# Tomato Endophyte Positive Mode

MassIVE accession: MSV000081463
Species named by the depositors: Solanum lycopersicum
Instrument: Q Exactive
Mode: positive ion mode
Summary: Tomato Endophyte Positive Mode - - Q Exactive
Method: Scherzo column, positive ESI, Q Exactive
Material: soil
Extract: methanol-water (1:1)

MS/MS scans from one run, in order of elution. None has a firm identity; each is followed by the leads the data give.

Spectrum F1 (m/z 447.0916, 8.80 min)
Tall, over 30%: [136.0620, 299.0547 [C16H11O6+], 311.0547 [C17H11O6+], 329.0656 [C17H13O7+]]
Medium, 5 to 30%: [121.0649 [C8H9O+], 137.0667, 138.0550, 283.0599 [C16H11O5+], 300.0625, 313.0712 [C17H13O6+], 315.0495 [C16H11O7+], 327.0507 [C17H11O7+], 337.0704 [C19H13O6+], 339.0504 [C18H11O7+], 341.0661 [C18H13O7+], 365.0660 [C20H13O7+ loss of CH6O4], 369.0613 [C19H13O8+ loss of C2H6O3], 383.0767 [C20H15O8+ loss of CH2O2 + H2O], 385.0555 [C19H13O9+ loss of C2H6O2], 401.0878 [C20H17O9+ loss of CH2O2], 411.0715 [C21H15O9+ loss of 2 H2O], 429.0823 [C21H17O10+ loss of H2O]]
C21H19O11+; most likely C21H18O11 as [M+H]+. No structure assigned. (p = 0.99).
Ranked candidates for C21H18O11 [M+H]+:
  5% O=C1C(c2c(O)cc(O)c3c(=O)cc(-c4ccc(O)c(O)c4)oc23)OC(CO)C(O)C1O (in silico)
  5% O=C1C(O)C(CO)OC(c2c(O)cc3oc(-c4ccc(O)c(O)c4)cc(=O)c3c2O)C1O
  90% not listed

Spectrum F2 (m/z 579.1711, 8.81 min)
Tall, over 30%: [71.0495 [C4H7O+], 85.0286 [C4H5O2+], 299.0547 [C16H11O6+], 325.0706 [C18H13O6+], 329.0656 [C17H13O7+], 353.0661 [C19H13O7+], 379.0818, 397.0923 [C21H17O8+], 433.1134 [C21H21O10+]]
Medium, 5 to 30%: [129.0547 [C6H9O3+], 137.0234 [C7H5O3+], 287.0551 [C15H11O6+], 297.0756 [C17H13O5+], 311.0546 [C17H11O6+], 313.0692, 337.0709 [C19H13O6+], 351.0868 [C20H15O6+], 415.1027 [C21H19O9+]]
Short, up to 5%: [283.0602 [C16H11O5+], 300.0611, 355.0819, 361.0709]
Tentatively CC1OC(OC2C(c3c(O)cc4oc(-c5ccc(O)c(O)c5)cc(=O)c4c3O)OC(C)C(O)C2O)C(O)C(O)C1O or a related isomer (C27H30O14, [M+H]+). Likely class: Flavonoids. (p = 0.52).
Ranked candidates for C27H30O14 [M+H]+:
  24% CC1OC(OC2C(c3c(O)cc4oc(-c5ccc(O)c(O)c5)cc(=O)c4c3O)OC(C)C(O)C2O)C(O)C(O)C1O
  76% not listed

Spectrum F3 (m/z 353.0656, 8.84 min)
Tall, over 30%: [297.0756 [C17H13O5+ loss of C2O2], 325.0710 [C18H13O6+ loss of CO], 353.0663 [precursor]]
Medium, 5 to 30%: [163.0393 [C9H7O3+], 191.0342 [C10H7O4+]]
Short, up to 5%: [95.0493, 135.0442, 137.0236, 161.0237, 181.0497, 289.1550]
Tentative composition C19H13O7+. May be an in-source fragment. (p = 0.68)

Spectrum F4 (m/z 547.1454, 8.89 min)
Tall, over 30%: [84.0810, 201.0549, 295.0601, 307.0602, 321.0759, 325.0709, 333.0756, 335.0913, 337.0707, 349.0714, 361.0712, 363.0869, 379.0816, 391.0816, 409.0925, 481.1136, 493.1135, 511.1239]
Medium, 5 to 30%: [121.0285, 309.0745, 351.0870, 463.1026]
Losses from the precursor: 2 H2O to 511.1239, 3 H2O to 493.1135. Fragments with one fitting formula: 84.0810 C5H10N+.

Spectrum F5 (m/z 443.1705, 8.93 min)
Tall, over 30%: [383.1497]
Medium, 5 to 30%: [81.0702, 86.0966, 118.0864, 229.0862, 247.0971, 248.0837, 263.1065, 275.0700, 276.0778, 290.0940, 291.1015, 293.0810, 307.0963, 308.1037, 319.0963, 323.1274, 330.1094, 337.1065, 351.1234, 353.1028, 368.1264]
Losses from the precursor: C2H4O2 to 383.1497. Fragments with one fitting formula: 118.0864 C5H12NO2+, 86.0966 C5H12N+, 81.0702 C6H9+.

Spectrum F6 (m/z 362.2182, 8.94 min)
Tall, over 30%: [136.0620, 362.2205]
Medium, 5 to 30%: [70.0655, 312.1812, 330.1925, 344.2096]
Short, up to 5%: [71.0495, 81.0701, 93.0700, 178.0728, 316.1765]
Formula candidates: C18H28N5O3+ 0.69. Top candidate: [M+H]+ of C18H27N5O3. Assuming C18H28N5O3+: peaks explained: 344.2096 C18H26N5O2+, 330.1925 C17H24N5O2+, 316.1765 C16H22N5O2+, 312.1812 C17H22N5O+, 136.0620 C5H6N5+, 70.0655 C4H8N+.

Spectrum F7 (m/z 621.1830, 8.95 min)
Tall, over 30%: [129.0548 [C6H9O3+], 299.0547 [C16H11O6+], 329.0657 [C17H13O7+], 353.0664 [C19H13O7+], 379.0819 [C21H15O7+], 397.0926 [C21H17O8+], 433.1136 [C21H21O10+]]
Medium, 5 to 30%: [71.0495 [C4H7O+], 83.0494 [C5H7O+], 85.0287 [C4H5O2+], 111.0442 [C6H7O2+], 189.0758 [C8H13O5+], 283.0605 [C16H11O5+], 287.0553 [C15H11O6+], 311.0551 [C17H11O6+], 313.0690, 325.0707 [C18H13O6+], 337.0702 [C19H13O6+], 351.0869 [C20H15O6+], 413.0872 [C21H17O9+], 415.1031 [C21H19O9+], 559.2593]
Tentatively CC(=O)OC1C(OC2C(c3c(O)cc4oc(-c5ccc(O)cc5)cc(=O)c4c3O)OC(CO)C(O)C2O)OC(C)C(O)C1O or a related isomer (C29H32O15, [M+H]+). (p = 0.51)

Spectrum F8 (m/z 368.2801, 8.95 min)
Tall, over 30%: [102.0915 [C5H12NO+], 175.0393, 198.1491 [C11H20NO2+], 207.0656, 216.1599 [C11H22NO3+], 368.2811 [precursor]]
Medium, 5 to 30%: [70.0655 [C4H8N+], 79.0545 [C6H7+], 81.0702 [C6H9+], 84.0446 [C4H6NO+], 84.0810 [C5H10N+], 91.0544 [C7H7+], 95.0857 [C7H11+], 119.0493 [C8H7O+], 128.1071 [C7H14NO+], 144.1021 [C7H14NO2+], 147.0443 [C9H7O2+], 150.1279 [C10H16N+], 240.1596 [C13H22NO3+], 294.2423 [C18H32NO2+ loss of C3H6O2], 322.2382 [C19H32NO3+ loss of C2H6O], 324.2178 [C18H30NO4+ loss of C3H8]]
Tentative composition C21H38NO4+. (p = 0.78)

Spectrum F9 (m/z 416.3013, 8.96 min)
Tall, over 30%: [210.1492 [C12H20NO2+], 228.1598 [C12H22NO3+], 256.1910 [C14H26NO3+], 274.2012 [C14H28NO4+]]
Medium, 5 to 30%: [81.0689, 98.0589, 246.1702 [C12H24NO4+], 274.1675, 398.2931, 416.3038 [precursor]]
Short, up to 5%: [72.0436, 93.0688, 95.0844, 104.0705, 107.0844, 167.0706, 182.1543, 192.1385, 284.0634, 288.1803, 319.2273, 380.0859]
Tentative composition C22H42NO6+. (p = 0.63)

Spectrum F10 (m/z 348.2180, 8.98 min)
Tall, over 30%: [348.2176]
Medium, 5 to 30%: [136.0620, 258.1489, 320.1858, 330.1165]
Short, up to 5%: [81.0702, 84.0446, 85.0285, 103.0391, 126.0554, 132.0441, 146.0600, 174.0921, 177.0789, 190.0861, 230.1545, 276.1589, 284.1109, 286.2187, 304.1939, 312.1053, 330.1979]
Formula candidates: C20H30NO4+ 0.41. Fragments with one fitting formula: 136.0620 C5H6N5+, 84.0446 C4H6NO+.

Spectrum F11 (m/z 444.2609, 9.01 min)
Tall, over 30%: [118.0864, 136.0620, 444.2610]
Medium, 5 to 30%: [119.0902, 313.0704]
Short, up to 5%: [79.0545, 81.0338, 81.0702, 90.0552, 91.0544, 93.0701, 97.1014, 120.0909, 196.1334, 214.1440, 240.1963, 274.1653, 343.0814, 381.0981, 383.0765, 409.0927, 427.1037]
Fragments with one fitting formula: 136.0620 C5H6N5+, 118.0864 C5H12NO2+.

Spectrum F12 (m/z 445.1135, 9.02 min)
Tall, over 30%: [136.0620, 313.0704 [C17H13O6+], 343.0819 [C18H15O7+], 409.0924 [C22H17O8+ loss of 2 H2O], 427.1031 [C22H19O9+ loss of H2O]]
Medium, 5 to 30%: [118.0864, 119.0905, 137.0665, 298.0469 [C16H10O6+•], 301.0702 [C16H13O6+], 312.0625, 325.0710 [C18H13O6+], 327.0860 [C18H15O6+], 328.0580, 337.0708 [C19H13O6+], 338.0781, 339.0869 [C19H15O6+], 341.0663 [C18H13O7+], 353.1033 [C20H17O6+ loss of C2H4O4], 367.0819 [C20H15O7+ loss of C2H6O3], 381.0976 [C21H17O7+ loss of CH2O2 + H2O], 383.0769 [C20H15O8+ loss of C2H6O2]]
Tentatively COc1cc(-c2cc(=O)c3c(O)c(C4OC(C)C(=O)C(O)C4O)c(O)cc3o2)ccc1O or a related isomer (C22H20O10, [M+H]+). Likely class: Flavonoids. (p = 0.50)

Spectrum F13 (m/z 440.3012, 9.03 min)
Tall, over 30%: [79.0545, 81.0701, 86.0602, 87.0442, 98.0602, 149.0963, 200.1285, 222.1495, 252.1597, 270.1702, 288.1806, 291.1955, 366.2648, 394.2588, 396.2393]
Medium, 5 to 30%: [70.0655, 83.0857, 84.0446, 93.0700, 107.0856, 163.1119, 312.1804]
Formula candidates: C24H42NO6+ 0.89. Assuming C24H42NO6+: fragments: 396.2393 C21H34NO6+, 394.2588 C22H36NO5+, 366.2648 C21H36NO4+, 312.1804 C16H26NO5+, 291.1955 C18H27O3+, 288.1806 C14H26NO5+, 270.1702 C14H24NO4+, 252.1597 C14H22NO3+, 222.1495 C13H20NO2+, 200.1285 C10H18NO3+, 163.1119 C11H15O+, 149.0963 C10H13O+, 107.0856 C8H11+, 93.0700 C7H9+, 87.0442 C4H7O2+, 83.0857 C6H11+, 81.0701 C6H9+, 79.0545 C6H7+. Losses from the precursor: C2H6O to 394.2588.

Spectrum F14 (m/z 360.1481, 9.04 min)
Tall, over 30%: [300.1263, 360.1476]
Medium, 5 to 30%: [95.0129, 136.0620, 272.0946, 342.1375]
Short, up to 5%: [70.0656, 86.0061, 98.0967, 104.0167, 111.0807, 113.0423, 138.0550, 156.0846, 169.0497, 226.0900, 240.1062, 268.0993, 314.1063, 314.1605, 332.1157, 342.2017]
Formula candidates: C16H26NO6S+ 0.56. Top candidate: [M+H]+ of C16H25NO6S. Assuming C16H26NO6S+: peaks explained: 342.1375 C16H24NO5S+, 332.1157 C14H22NO6S+, 314.1605 C15H24NO6+, 314.1063 C14H20NO5S+, 300.1263 C14H22NO4S+, 272.0946 C12H18NO4S+, 240.1062 C12H18NO2S+, 226.0900 C11H16NO2S+, 169.0497 C8H9O4+, 156.0846 C8H14NS+, 138.0550 C7H8NO2+, 113.0423 C6H9S+, 111.0807 C7H11O+, 104.0167 C3H6NOS+, 98.0967 C6H12N+, 95.0129 C5H3O2+, 86.0061 C3H4NS+, 70.0656 C4H8N+. Losses from the precursor: H2O to 342.1375, C2H4O2 to 300.1263.

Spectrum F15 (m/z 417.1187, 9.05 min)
Tall, over 30%: [167.0706 [C9H11O3+], 283.0601 [C16H11O5+], 309.0753 [C18H13O5+], 313.0704 [C17H13O6+], 337.0708 [C19H13O6+ loss of C2H8O3], 363.0870 [C21H15O6+ loss of 3 H2O], 381.0975 [C21H17O7+ loss of 2 H2O]]
Medium, 5 to 30%: [86.0603, 104.0707, 121.0286 [C7H5O2+], 173.0601 [C11H9O2+], 181.0498 [C9H9O4+], 210.1493, 228.1598, 281.0807 [C17H13O4+], 295.0602 [C17H11O5+], 297.0751 [C17H13O5+], 321.0760 [C19H13O5+ loss of C2H8O4], 335.0916 [C20H15O5+ loss of CH6O4], 387.1449, 399.1068 [C21H19O8+ loss of H2O], 417.1157 [precursor]]
Tentatively CC1OC(c2c(O)cc3oc(-c4ccc(O)cc4)cc(=O)c3c2O)C(O)C(O)C1O or a related isomer (C21H20O9, [M+H]+). (p = 0.52).
Ranked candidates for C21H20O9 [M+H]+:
  35% CC1OC(c2c(O)cc3oc(-c4ccc(O)cc4)cc(=O)c3c2O)C(O)C(O)C1O
  65% not listed
